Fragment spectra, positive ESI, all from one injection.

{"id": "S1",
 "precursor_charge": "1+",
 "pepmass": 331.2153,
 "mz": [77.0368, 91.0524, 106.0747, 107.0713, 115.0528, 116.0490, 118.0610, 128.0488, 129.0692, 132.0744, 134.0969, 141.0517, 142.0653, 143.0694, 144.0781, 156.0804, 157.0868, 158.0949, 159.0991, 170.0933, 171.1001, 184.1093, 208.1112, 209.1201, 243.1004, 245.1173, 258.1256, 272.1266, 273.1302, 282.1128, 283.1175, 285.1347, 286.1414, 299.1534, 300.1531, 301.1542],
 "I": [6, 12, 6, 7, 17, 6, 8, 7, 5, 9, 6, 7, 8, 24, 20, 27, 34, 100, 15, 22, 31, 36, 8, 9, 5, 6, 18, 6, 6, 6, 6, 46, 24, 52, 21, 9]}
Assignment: Tentatively CN1C(=CC2=[N+](C)c3ccccc3C2(C)C)C(C)(C)c2ccccc21 (C23H27N2, [M]+). Much of the strong signal is not assigned to this ion. Retention time: 1.8 min.

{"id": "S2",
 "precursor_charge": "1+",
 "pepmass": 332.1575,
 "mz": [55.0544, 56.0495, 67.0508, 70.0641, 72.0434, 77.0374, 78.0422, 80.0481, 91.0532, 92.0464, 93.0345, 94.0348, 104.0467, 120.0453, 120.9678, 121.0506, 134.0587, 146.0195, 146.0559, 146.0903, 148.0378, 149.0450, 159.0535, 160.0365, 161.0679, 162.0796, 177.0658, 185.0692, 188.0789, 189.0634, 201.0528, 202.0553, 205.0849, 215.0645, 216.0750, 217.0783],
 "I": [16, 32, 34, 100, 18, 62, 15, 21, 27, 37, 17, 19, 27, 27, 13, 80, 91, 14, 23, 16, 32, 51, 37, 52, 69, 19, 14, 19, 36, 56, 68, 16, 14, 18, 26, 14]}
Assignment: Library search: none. No confident formula. Small ions: 146.0903 C5H12N3O2+, 72.0434 C3H6NO+, 70.0641 C4H8N+, 56.0495 C3H6N+, 55.0544 C4H7+. Retention time: 1.7 min.

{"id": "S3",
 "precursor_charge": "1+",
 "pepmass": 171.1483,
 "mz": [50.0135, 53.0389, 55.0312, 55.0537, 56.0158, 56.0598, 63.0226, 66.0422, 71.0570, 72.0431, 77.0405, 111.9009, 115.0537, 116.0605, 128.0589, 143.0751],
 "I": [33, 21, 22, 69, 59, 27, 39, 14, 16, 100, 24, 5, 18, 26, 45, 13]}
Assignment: Tentative composition C9H19N2O+. Much of the strong signal is not assigned to this ion. Retention time: 1.6 min.

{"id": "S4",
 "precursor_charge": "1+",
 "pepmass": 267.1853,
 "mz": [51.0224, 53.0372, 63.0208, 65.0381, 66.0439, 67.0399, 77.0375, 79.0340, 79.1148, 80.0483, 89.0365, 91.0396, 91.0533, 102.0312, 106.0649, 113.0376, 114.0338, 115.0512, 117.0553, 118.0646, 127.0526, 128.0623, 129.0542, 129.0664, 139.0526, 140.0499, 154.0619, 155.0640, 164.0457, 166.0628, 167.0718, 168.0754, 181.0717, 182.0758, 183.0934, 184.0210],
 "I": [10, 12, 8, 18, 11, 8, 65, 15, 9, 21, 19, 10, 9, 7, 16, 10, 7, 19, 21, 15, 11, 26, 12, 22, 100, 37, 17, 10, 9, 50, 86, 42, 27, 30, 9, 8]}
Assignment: Likely calcium adduct ion: CaC14H29NO+. Confidence 0.55. Retention time: 1.8 min.

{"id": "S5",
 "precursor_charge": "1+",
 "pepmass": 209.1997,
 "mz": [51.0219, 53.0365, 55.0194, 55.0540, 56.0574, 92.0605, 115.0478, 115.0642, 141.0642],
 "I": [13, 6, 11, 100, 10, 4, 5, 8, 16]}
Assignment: Ion formula C13H25N2+; adduct and structure open. A better scan would help confirm this. Confidence 0.96. Retention time: 1.6 min.
Peak assignments: 55.0540 C4H7+ | 51.0219 C4H3+
Ranked candidates for C13H24N2 [M+H]+: N,N'-dicyclohexylmethanimidamide, C(=NC1CCCCC1)NC1CCCCC1: 13% | not listed: 87%

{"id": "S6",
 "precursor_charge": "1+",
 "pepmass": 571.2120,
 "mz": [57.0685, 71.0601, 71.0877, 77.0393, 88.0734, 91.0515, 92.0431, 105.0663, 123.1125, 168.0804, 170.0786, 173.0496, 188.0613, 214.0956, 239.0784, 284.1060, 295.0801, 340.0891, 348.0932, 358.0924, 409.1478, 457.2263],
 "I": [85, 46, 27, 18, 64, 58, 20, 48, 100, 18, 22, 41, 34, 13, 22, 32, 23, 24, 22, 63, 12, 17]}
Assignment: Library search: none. No confident formula. Small ions: 71.0601 C3H7N2+, 57.0685 C4H9+. Retention time: 1.7 min.

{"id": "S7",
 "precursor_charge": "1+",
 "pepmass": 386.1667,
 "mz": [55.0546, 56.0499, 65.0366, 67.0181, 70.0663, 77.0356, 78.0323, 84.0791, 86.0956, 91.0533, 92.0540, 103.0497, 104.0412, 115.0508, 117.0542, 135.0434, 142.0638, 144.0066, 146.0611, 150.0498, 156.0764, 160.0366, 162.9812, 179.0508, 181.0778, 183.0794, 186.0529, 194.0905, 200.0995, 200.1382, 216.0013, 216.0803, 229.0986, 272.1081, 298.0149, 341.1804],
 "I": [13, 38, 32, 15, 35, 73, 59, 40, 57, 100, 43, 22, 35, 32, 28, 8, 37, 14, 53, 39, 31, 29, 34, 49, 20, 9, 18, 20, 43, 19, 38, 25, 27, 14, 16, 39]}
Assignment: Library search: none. No confident formula. Small ions: 117.0542 C5H9O3+, 86.0956 C5H12N+, 84.0791 C5H10N+, 70.0663 C4H8N+, 56.0499 C3H6N+, 55.0546 C4H7+. Retention time: 1.5 min.

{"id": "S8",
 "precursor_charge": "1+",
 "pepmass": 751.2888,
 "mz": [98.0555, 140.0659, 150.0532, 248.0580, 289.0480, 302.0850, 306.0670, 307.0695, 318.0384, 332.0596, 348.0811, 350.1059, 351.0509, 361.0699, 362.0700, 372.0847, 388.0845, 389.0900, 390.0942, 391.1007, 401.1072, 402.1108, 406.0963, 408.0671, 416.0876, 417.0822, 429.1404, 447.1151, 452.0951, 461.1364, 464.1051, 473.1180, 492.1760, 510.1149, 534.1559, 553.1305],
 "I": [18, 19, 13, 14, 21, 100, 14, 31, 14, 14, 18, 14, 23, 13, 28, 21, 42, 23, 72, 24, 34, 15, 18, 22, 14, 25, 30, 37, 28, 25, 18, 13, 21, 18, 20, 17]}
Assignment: Ion C34H44N6NaO12+, likely [M+Na]+ of C34H44N6O12; structure open. Another ion of the same compound would help confirm this. Confidence 0.79. Retention time: 1.7 min.

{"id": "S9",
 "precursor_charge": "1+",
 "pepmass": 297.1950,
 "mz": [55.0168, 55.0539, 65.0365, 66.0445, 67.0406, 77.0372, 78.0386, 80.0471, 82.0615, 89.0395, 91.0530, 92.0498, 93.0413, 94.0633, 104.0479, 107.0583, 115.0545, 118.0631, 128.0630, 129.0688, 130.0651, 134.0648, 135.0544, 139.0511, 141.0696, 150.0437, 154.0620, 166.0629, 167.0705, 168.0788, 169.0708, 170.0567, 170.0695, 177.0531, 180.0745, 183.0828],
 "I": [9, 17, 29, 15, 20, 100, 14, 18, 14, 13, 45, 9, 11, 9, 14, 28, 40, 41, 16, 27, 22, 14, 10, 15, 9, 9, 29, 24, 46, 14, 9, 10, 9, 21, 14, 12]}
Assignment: Ion C19H25N2O+, likely [M+H]+ of C19H24N2O; structure open. Confidence 0.87. Retention time: 1.7 min.
Peak assignments: 168.0788 C12H10N+ | 166.0629 C12H8N+ | 141.0696 C11H9+ | 135.0544 C7H7N2O+ | 130.0651 C9H8N+ | 129.0688 C10H9+ | 115.0545 C9H7+ | 104.0479 C7H6N+ | 94.0633 C6H8N+ | 92.0498 C6H6N+ | 91.0530 C7H7+ | 89.0395 C7H5+ | 77.0372 C6H5+ | 55.0539 C4H7+ | 55.0168 C3H3O+

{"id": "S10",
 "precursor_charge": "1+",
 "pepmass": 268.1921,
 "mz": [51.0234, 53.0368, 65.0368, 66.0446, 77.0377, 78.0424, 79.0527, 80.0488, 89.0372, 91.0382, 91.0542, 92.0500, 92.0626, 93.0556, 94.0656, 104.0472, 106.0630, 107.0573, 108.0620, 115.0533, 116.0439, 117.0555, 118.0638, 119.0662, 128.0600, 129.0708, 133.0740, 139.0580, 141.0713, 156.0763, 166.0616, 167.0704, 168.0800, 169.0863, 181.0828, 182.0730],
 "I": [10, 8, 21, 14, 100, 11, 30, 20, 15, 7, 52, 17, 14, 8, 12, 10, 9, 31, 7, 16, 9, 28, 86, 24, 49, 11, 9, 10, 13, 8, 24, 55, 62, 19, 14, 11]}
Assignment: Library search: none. No confident formula. Small ions: 94.0656 C6H8N+, 92.0500 C6H6N+, 91.0542 C7H7+, 91.0382 C3H7O3+, 51.0234 C4H3+. Retention time: 2.0 min.

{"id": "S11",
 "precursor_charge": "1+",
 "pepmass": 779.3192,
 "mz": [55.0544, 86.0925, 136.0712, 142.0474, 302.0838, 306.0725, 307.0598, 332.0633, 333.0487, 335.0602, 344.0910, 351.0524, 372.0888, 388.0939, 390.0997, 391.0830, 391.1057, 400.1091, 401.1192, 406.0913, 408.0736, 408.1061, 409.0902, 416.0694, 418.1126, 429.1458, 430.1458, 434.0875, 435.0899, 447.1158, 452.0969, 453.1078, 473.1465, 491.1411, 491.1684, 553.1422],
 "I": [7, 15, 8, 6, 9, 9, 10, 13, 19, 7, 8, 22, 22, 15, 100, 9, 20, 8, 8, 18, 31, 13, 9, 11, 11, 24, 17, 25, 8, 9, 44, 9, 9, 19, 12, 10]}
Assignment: Ion C36H48N6NaO12+, likely [M+Na]+ of C36H48N6O12; structure open. Another ion of the same compound would help confirm this. Confidence 0.78. Retention time: 1.9 min.
Peak assignments: 142.0474 C4H9NNaO3+ | 136.0712 C3H10N3O3+ | 55.0544 C4H7+

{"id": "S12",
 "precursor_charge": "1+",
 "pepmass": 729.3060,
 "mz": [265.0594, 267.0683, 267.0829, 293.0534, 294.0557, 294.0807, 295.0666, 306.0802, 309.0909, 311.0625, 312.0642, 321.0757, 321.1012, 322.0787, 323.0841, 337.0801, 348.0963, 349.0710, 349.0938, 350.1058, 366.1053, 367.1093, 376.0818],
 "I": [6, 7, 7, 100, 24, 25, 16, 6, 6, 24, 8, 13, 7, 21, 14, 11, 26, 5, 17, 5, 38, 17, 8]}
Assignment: Ion C34H45N6O12+, likely [M+H]+ of C34H44N6O12; structure open. Confidence 0.80. Retention time: 1.7 min.
Ranked candidates for C34H44N6O12 [M+H]+: Cc1c2oc3c(C)ccc(C(=O)NC(C(=O)NC(C(=O)O)C(C)C)C(C)O)c3nc-2c(C(=O)NC(C(=O)NC(C(=O)O)C(C)C)C(C)O)c(N)c1=O: 48% | not listed: 52%

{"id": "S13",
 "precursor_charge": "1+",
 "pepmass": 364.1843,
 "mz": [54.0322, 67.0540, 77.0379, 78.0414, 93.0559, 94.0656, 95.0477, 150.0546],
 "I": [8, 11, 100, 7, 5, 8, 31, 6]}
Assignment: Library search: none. Ranked ion formulas (unconfirmed): C18H26N3O5+ (97% of fragment height). Small ions: 94.0656 C6H8N+, 54.0322 C3H4N+. Retention time: 1.5 min.

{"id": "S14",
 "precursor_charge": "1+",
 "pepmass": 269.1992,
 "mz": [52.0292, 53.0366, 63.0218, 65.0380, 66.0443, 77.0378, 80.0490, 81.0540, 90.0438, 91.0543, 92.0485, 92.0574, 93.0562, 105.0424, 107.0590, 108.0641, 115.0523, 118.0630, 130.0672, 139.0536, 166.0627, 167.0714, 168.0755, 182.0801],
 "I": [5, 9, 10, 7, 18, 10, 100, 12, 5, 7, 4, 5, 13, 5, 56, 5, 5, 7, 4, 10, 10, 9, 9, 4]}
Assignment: [M+H]+ of C18H24N2, probably 6PPD, CC(C)CC(C)Nc1ccc(Nc2ccccc2)cc1. Likely class: Organonitrogen compounds. Confidence 0.87. Retention time: 1.9 min.
Peak assignments: 139.0536 C11H7+ | 115.0523 C9H7+ | 107.0590 C6H7N2+ | 92.0485 C6H6N+ | 91.0543 C7H7+ | 80.0490 C5H6N+ | 77.0378 C6H5+ phenyl | 65.0380 C5H5+ | 63.0218 C5H3+
Ranked candidates for C18H24N2 [M+H]+: 6PPD, CC(C)CC(C)Nc1ccc(Nc2ccccc2)cc1: 87% | 4-N-hexan-2-yl-1-N-phenylbenzene-1,4-diamine, CCCCC(C)Nc1ccc(Nc2ccccc2)cc1: 4% | not listed: 9%

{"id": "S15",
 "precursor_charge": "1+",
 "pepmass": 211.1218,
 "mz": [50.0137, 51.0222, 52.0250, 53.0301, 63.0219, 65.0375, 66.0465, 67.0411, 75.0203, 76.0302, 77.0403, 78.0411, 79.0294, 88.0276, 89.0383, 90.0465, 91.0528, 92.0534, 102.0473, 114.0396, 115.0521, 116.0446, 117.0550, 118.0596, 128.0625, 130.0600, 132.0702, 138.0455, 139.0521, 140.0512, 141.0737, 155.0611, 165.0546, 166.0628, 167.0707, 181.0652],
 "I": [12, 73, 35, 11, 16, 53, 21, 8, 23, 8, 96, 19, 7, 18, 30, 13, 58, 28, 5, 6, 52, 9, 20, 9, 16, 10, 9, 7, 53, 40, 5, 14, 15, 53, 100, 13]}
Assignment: Ion formula C14H15N2+; adduct and structure open. A better scan would help confirm this. Much of the strong signal is not assigned to this ion. Retention time: 1.9 min.

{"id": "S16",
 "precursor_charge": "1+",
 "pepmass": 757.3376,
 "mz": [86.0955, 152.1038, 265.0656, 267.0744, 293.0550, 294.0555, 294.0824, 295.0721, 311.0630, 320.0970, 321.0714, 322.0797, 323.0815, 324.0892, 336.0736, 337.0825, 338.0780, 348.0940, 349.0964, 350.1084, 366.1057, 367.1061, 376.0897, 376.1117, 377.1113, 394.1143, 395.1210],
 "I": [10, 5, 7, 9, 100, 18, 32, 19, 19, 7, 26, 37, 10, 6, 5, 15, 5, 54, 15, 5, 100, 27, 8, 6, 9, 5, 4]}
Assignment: Tentative composition C36H49N6O12+. Confidence 0.83. Retention time: 1.9 min.
Peak assignments: 267.0744 C15H11N2O3+ | 152.1038 C4H14N3O3+ | 86.0955 C5H12N+

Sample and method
Species: Antarctic bacteria
Acquired on: Agilent QTOF
Sample: medium: ISP4
Data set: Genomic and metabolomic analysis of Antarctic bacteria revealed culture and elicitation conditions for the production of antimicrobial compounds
